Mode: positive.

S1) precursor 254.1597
strong (>30%): 195.1112 [C10H15N2O2+]
medium (5-30%): 98.0592 [C5H8NO+] 125.0703 [C6H9N2O+] 167.1177 [C9H15N2O+] 254.1569 [precursor]
weak (<5%): 154.0726 194.1259 196.1134
Annotation?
Tentatively Verpacamide A, NC(N)=NCCCC1NC(=O)C2CCCN2C1=O or a related isomer (C11H19N5O2, [M+H]+). RT = 0.4 min.
Ranked candidates for C11H19N5O2 [M+H]+: Verpacamide A, NC(N)=NCCCC1NC(=O)C2CCCN2C1=O: 0.58; other: 0.42

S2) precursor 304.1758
strong (>30%): 217.1320 [C13H17N2O+] 245.1270 [C14H17N2O2+]
medium (5-30%): 98.0593 [C5H8NO+] 120.0791 [C8H10N+] 172.1092 175.0856 [C10H11N2O+] 200.1046 218.1373 246.1293 304.1746 [precursor]
What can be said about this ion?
Likely N=C(N)NCCCC1NC(=O)C(Cc2ccccc2)NC1=O or a close isomer (C15H21N5O2, [M+H]+). RT = 1.0 min.
Ranked candidates for C15H21N5O2 [M+H]+: N=C(N)NCCCC1NC(=O)C(Cc2ccccc2)NC1=O: 0.74; other: 0.26

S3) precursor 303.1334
strong (>30%): 195.0902 [C13H11N2+]
medium (5-30%): 196.0932 207.0910 [C14H11N2+] 225.1027 285.1214 [C16H17N2O3+]
weak (<5%): 182.0825 206.0818 221.1095 267.1102 286.1239
Annotation?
Tentatively Aspergillspin B, OCC(O)C(O)CC(O)c1nccc2c1[nH]c1ccccc12 (C16H18N2O4, [M+H]+). RT = 2.6 min.
Ranked candidates for C16H18N2O4 [M+H]+: Aspergillspin B, OCC(O)C(O)CC(O)c1nccc2c1[nH]c1ccccc12: 0.63; other: 0.37

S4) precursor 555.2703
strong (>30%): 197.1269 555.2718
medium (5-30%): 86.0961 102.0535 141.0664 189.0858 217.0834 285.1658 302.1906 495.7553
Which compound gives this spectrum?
No formula scored well. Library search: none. RT = 3.5 min

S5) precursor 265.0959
strong (>30%): 206.0823 [C14H10N2+•] 247.0850 [C16H11N2O+] 265.0956 [precursor]
medium (5-30%): 167.0589 [C11H7N2+ (piece *c1nccc2c1[nH]c1ccccc12)] 185.0700 [C11H9N2O+] 205.0742 [C14H9N2+] 207.0872 219.0905 [C15H11N2+] 235.0845 [C15H11N2O+] 248.0913
What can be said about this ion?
[M+H]+ of C16H12N2O2, probably Perlolyrine, OCc1ccc(-c2nccc3c2[nH]c2ccccc23)o1. RT = 3.9 min.
Ranked candidates for C16H12N2O2 [M+H]+: Perlolyrine, OCc1ccc(-c2nccc3c2[nH]c2ccccc23)o1: 0.74; other: 0.26

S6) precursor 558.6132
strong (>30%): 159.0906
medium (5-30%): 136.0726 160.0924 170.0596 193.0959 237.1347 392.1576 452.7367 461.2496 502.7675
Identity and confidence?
No formula scored well. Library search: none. RT = 4.3 min

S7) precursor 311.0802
strong (>30%): 108.0438 [C6H6NO+] 156.0099 [C6H6NO2S+ (piece *S(=O)(=O)c1ccc(N)cc1)] 156.0753 [C6H10N3O2+ (piece *Nc1cc(OC)nc(OC)n1)]
medium (5-30%): 92.0488 [C6H6N+ (piece *c1ccc(N)cc1)] 154.0610 [C6H8N3O2+ (piece *Nc1cc(OC)nc(OC)n1)] 155.0672 [C6H9N3O2+•] 173.0561 218.0217 [C6H8N3O4S+ (piece *S(=O)(=O)Nc1cc(OC)nc(OC)n1)] 245.1012 [C12H13N4O2+] 311.0795 [precursor]
Which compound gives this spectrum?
[M+H]+ of C12H14N4O4S, probably Sulfadimethoxine, COc1cc(NS(=O)(=O)c2ccc(N)cc2)nc(OC)n1. RT = 4.4 min.
Ranked candidates for C12H14N4O4S [M+H]+: Sulfadimethoxine, COc1cc(NS(=O)(=O)c2ccc(N)cc2)nc(OC)n1: 0.78; sulphamoprine, COc1cc(OC)nc(NS(=O)(=O)c2ccc(N)cc2)n1: 0.09; Sulfadoxine, COc1ncnc(NS(=O)(=O)c2ccc(N)cc2)c1OC: 0.05; other: 0.08

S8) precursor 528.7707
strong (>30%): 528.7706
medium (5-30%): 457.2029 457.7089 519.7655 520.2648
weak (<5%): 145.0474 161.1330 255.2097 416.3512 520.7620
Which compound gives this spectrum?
No formula scored well. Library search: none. RT = 4.5 min

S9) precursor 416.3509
strong (>30%): 416.3514 [precursor]
medium (5-30%): 161.1313 [C12H17+] 255.2072 [C19H27+] 273.2202 [C19H29O+] 398.3422 [C27H44NO+]
weak (<5%): 114.0888 147.1136 159.1108 274.2249 399.3402
Which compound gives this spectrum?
[M+H]+ of C27H45NO2, probably Tomatidine, CC1CCC2(NC1)OC1CC3C4CCC5CC(O)CCC5(C)C4CCC3(C)C1C2C. Likely class: Steroids and steroid derivatives. RT = 4.6 min.
Ranked candidates for C27H45NO2 [M+H]+: Tomatidine, CC1CCC2(NC1)OC1CC3C4CCC5CC(O)CCC5(C)C4CCC3(C)C1C2C: 0.70; other: 0.30

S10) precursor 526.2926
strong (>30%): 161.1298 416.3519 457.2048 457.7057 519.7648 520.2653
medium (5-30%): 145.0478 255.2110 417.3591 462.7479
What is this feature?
No formula scored well. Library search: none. RT = 4.6 min

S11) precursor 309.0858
strong (>30%): 263.0803 [C16H11N2O2+]
medium (5-30%): 205.0742 [C14H9N2+] 206.0819 [C14H10N2+•] 207.0887 234.0761 235.0851 [C15H11N2O+] 264.0832 281.0903 [C16H13N2O3+]
weak (<5%): 180.0782 217.0747
What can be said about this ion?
[M+H]+ of C17H12N2O4, probably Flazin, O=C(O)c1cc2c([nH]c3ccccc32)c(-c2ccc(CO)o2)n1. RT = 4.6 min.
Ranked candidates for C17H12N2O4 [M+H]+: Flazin, O=C(O)c1cc2c([nH]c3ccccc32)c(-c2ccc(CO)o2)n1: 0.81; other: 0.19

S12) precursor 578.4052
strong (>30%): 578.4052 [precursor]
medium (5-30%): 161.1319 [C12H17+] 255.2094 [C19H27+] 435.2722 [C25H39O6+] 560.3942 [C33H54NO6+]
weak (<5%): 114.0899 [C6H12NO+] 147.1157 [C11H15+] 256.2145 273.2209 [C19H29O+] 561.3943
Best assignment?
Likely CC1CCC2(NC1)OC1CC3C4CCC5CC(OC6OC(CO)C(O)C(O)C6O)CCC5(C)C4CCC3(C)C1C2C or a close isomer (C33H55NO7, [M+H]+). RT = 4.6 min.
Ranked candidates for C33H55NO7 [M+H]+: CC1CCC2(NC1)OC1CC3C4CCC5CC(OC6OC(CO)C(O)C(O)C6O)CCC5(C)C4CCC3(C)C1C2C: 0.71; other: 0.29

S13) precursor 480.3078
strong (>30%): 184.0715 [C5H15NO4P+]
medium (5-30%): 104.1046 125.0001 [C2H6O4P+] 480.3054 [precursor]
weak (<5%): 185.0733 462.3011
What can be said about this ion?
Tentatively the lipid LPC 15:1 (C23H46NO7P, [M+H]+). This scan alone may not settle the call. RT = 6.4 min

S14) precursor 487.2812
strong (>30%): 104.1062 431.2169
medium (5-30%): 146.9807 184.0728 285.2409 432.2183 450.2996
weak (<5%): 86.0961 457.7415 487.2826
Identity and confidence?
Neutral losses: C4H8 to 431.2169. No formula scored well. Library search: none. RT = 6.4 min

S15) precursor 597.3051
strong (>30%): 337.2728 [C21H37O3+]
medium (5-30%): 95.0856 [C7H11+] 98.9846 [H4O4P+] 155.0091 [C3H8O5P+] 173.0202 [C3H10O6P+] 263.2369 [C18H31O+] 335.0739 [C9H20O11P+] 338.2769
weak (<5%): 149.1330 339.2786
Annotation?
Tentatively the lipid LPI 18:2 (C27H49O12P, [M+H]+). RT = 6.6 min

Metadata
Source given for the study: food metagenome
Mass spectrometer: maXis
Extract: ethanol-water
Material: food
Method: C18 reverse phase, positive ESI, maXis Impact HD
Dataset: GFOP - Food - Plate1-26;28
